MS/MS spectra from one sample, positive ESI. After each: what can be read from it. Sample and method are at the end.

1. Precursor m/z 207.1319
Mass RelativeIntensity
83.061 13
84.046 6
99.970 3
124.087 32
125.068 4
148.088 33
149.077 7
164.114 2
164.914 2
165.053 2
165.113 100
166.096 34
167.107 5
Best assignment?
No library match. Formula: undetermined. Fragments with one fitting formula: 124.087 C6H10N3+. Retention 562 s.

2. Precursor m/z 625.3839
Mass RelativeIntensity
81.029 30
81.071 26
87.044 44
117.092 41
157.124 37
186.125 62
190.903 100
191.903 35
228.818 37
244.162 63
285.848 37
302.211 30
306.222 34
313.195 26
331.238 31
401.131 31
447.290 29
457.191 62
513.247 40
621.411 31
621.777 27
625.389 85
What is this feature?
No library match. Formula: undetermined. Fragments with one fitting formula: 117.092 C6H13O2+, 87.044 C4H7O2+. Retention 574 s.

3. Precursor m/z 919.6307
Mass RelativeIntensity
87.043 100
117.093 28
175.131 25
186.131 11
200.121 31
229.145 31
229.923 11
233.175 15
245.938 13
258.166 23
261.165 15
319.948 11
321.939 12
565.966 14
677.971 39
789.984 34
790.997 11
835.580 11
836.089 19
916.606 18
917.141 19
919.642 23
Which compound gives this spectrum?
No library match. Formula: undetermined. Fragments with one fitting formula: 87.043 C4H7O2+. Retention 578 s.

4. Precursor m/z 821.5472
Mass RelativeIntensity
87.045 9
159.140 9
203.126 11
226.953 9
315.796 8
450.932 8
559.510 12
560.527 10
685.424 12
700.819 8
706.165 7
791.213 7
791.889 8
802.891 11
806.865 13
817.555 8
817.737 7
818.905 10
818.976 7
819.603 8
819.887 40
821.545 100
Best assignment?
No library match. Formula: undetermined. Fragments with one fitting formula: 87.045 C4H7O2+. Retention 629 s.

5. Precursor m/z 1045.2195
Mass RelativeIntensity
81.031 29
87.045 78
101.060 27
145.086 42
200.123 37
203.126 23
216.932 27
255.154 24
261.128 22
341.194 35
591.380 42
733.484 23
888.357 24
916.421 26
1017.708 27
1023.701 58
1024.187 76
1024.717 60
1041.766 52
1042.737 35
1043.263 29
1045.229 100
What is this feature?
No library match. Formula: undetermined. Fragments with one fitting formula: 145.086 C7H13O3+, 101.060 C5H9O2+, 87.045 C4H7O2+. Retention 630 s.

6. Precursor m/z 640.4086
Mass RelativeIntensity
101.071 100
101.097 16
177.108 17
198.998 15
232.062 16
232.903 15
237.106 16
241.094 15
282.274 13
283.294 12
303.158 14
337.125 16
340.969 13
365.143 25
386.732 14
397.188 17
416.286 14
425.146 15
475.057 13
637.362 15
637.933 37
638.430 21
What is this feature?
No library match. Formula: undetermined. Fragments with one fitting formula: 101.097 C6H13O+, 101.071 C4H9N2O+. Retention 633 s.

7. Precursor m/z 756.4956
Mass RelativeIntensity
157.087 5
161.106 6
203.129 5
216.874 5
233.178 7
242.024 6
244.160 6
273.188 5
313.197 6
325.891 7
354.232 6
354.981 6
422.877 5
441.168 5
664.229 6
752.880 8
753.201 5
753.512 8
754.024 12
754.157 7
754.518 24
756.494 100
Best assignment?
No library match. Formula: undetermined. Retention 643 s.

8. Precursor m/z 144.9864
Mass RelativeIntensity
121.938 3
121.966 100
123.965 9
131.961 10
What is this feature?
Likely inorganic or metal-containing ion. Retention 648 s.

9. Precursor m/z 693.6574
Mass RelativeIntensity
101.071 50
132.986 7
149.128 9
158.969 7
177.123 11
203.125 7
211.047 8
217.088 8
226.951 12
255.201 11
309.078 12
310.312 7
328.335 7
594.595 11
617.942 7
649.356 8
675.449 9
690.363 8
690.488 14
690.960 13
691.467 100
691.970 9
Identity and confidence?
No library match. Formula: undetermined. Fragments with one fitting formula: 149.128 C6H17N2O2+, 101.071 C4H9N2O+. Retention 650 s.

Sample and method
Instrument: maXis
Run type: blank
Title: Danone fermentation study
